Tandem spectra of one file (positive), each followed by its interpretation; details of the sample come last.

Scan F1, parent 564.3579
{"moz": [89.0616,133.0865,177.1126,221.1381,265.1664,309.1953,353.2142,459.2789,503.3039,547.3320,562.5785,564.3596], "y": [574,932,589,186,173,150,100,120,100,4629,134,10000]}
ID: Likely dodecaethylene glycol, OCCOCCOCCOCCOCCOCCOCCOCCOCCOCCOCCOCCO (C24H50O13, [M+NH4]+). Likely class: Organooxygen compounds. Estimated probability 0.80. RT 0.4 min.
Candidates for C24H50O13 [M+NH4]+, with the chance of each: dodecaethylene glycol, OCCOCCOCCOCCOCCOCCOCCOCCOCCOCCOCCOCCO, p=0.80 | something else, p=0.20
Annotated peaks: 564.3596: precursor | 547.3320: C24H51O13+ (NH3 lost) | 221.1381: C10H21O5+ | 177.1126: C8H17O4+ | 133.0865: C6H13O3+

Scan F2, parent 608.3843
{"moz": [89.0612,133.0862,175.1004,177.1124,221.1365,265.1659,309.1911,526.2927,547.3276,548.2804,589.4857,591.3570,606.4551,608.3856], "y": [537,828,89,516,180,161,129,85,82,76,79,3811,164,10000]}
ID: Tentatively HO-PEG13-OH, OCCOCCOCCOCCOCCOCCOCCOCCOCCOCCOCCOCCOCCO (C26H54O14, [M+NH4]+). Likely class: Organooxygen compounds. Estimated probability 0.68. RT 0.4 min.
Candidates for C26H54O14 [M+NH4]+, with the chance of each: HO-PEG13-OH, OCCOCCOCCOCCOCCOCCOCCOCCOCCOCCOCCOCCOCCO, p=0.68 | something else, p=0.32
Annotated peaks: 608.3856: precursor | 591.3570: C26H55O14+ (NH3 lost) | 265.1659: C12H25O6+ | 177.1124: C8H17O4+ | 133.0862: C6H13O3+

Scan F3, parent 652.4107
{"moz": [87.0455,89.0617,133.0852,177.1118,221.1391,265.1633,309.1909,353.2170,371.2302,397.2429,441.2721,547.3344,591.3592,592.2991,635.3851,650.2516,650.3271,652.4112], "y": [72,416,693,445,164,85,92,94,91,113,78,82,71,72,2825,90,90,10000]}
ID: Likely HO-PEG14-OH, OCCOCCOCCOCCOCCOCCOCCOCCOCCOCCOCCOCCOCCOCCO (C28H58O15, [M+NH4]+). Likely class: Organooxygen compounds. Estimated probability 0.80. RT 0.4 min.
Candidates for C28H58O15 [M+NH4]+, with the chance of each: HO-PEG14-OH, OCCOCCOCCOCCOCCOCCOCCOCCOCCOCCOCCOCCOCCOCCO, p=0.80 | something else, p=0.20
Annotated peaks: 652.4112: precursor | 635.3851: C28H59O15+ (NH3 lost) | 221.1391: C10H21O5+ | 177.1118: C8H17O4+

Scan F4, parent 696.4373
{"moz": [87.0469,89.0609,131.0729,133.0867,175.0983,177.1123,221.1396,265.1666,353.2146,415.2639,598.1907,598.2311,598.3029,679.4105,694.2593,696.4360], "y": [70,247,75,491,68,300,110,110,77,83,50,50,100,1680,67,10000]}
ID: Likely HO-PEG15-OH, OCCOCCOCCOCCOCCOCCOCCOCCOCCOCCOCCOCCOCCOCCOCCO (C30H62O16, [M+NH4]+). Likely class: Organooxygen compounds. Estimated probability 0.73. RT 0.4 min.
Candidates for C30H62O16 [M+NH4]+, with the chance of each: HO-PEG15-OH, OCCOCCOCCOCCOCCOCCOCCOCCOCCOCCOCCOCCOCCOCCOCCO, p=0.73 | something else, p=0.27
Annotated peaks: 696.4360: precursor | 679.4105: C30H63O16+ (NH3 lost) | 265.1666: C12H25O6+ | 221.1396: C10H21O5+ | 177.1123: C8H17O4+ | 133.0867: C6H13O3+ | 89.0609: C4H9O2+

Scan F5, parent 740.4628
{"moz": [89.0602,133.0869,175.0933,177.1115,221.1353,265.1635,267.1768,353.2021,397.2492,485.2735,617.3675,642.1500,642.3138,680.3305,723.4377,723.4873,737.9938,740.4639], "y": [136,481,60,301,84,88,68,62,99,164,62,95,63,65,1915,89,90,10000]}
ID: Tentatively HO-PEG16-OH, OCCOCCOCCOCCOCCOCCOCCOCCOCCOCCOCCOCCOCCOCCOCCOCCO (C32H66O17, [M+NH4]+). Estimated probability 0.51. RT 0.4 min.
Candidates for C32H66O17 [M+NH4]+, with the chance of each: HO-PEG16-OH, OCCOCCOCCOCCOCCOCCOCCOCCOCCOCCOCCOCCOCCOCCOCCOCCO, p=0.51 | something else, p=0.49
Annotated peaks: 740.4639: precursor | 723.4377: C32H67O17+ (NH3 lost) | 177.1115: C8H17O4+ | 133.0869: C6H13O3+ | 89.0602: C4H9O2+

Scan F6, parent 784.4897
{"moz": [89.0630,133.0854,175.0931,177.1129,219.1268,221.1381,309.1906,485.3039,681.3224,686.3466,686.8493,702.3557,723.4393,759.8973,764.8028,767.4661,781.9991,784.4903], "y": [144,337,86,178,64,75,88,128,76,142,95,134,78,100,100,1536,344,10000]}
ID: Likely HO-PEG17-OH, OCCOCCOCCOCCOCCOCCOCCOCCOCCOCCOCCOCCOCCOCCOCCOCCOCCO (C34H70O18, [M+NH4]+). Estimated probability 0.74. RT 0.4 min.
Candidates for C34H70O18 [M+NH4]+, with the chance of each: HO-PEG17-OH, OCCOCCOCCOCCOCCOCCOCCOCCOCCOCCOCCOCCOCCOCCOCCOCCOCCO, p=0.74 | something else, p=0.26
Annotated peaks: 784.4903: precursor | 767.4661: C34H71O18+ (NH3 lost) | 723.4393: C32H67O17+ (C2H7NO lost) | 309.1906: C14H29O7+ | 221.1381: C10H21O5+ | 177.1129: C8H17O4+ | 133.0854: C6H13O3+

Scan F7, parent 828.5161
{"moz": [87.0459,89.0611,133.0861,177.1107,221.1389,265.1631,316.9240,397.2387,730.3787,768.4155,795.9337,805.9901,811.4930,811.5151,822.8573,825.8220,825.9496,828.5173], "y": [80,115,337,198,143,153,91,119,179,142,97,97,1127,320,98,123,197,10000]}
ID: Tentatively OCCOCCOCCOCCOCCOCCOCCOCCOCCOCCOCCOCCOCCOCCOCCOCCOCCOCCO (C36H74O19, [M+NH4]+). Estimated probability 0.57. RT 0.4 min.
Candidates for C36H74O19 [M+NH4]+, with the chance of each: OCCOCCOCCOCCOCCOCCOCCOCCOCCOCCOCCOCCOCCOCCOCCOCCOCCOCCO, p=0.57 | something else, p=0.43
Annotated peaks: 828.5173: precursor | 811.4930: C36H75O19+ (NH3 lost) | 397.2387: C25H33O4+ | 221.1389: C10H21O5+ | 133.0861: C6H13O3+

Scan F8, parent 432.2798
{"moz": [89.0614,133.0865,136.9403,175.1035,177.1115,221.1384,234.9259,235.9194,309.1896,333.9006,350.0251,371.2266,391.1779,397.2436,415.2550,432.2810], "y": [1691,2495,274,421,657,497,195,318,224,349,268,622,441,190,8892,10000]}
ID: Likely Nonaethylene glycol, OCCOCCOCCOCCOCCOCCOCCOCCOCCO (C18H38O10, [M+NH4]+). Estimated probability 0.83. RT 0.4 min.
Candidates for C18H38O10 [M+NH4]+, with the chance of each: Nonaethylene glycol, OCCOCCOCCOCCOCCOCCOCCOCCOCCO, p=0.83 | something else, p=0.17
Annotated peaks: 432.2810: precursor | 415.2550: C18H39O10+ (NH3 lost) | 371.2266: C16H35O9+ (C2H7NO lost) | 221.1384: C10H21O5+ | 177.1115: C8H17O4+ | 133.0865: C6H13O3+

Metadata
Organism or sample type: Rattus norvegicus
Study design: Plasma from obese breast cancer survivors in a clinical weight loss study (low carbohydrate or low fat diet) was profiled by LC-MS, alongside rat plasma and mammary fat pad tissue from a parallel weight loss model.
Sample: material: mammary gland fat pad; method: QTOF positive mode
Data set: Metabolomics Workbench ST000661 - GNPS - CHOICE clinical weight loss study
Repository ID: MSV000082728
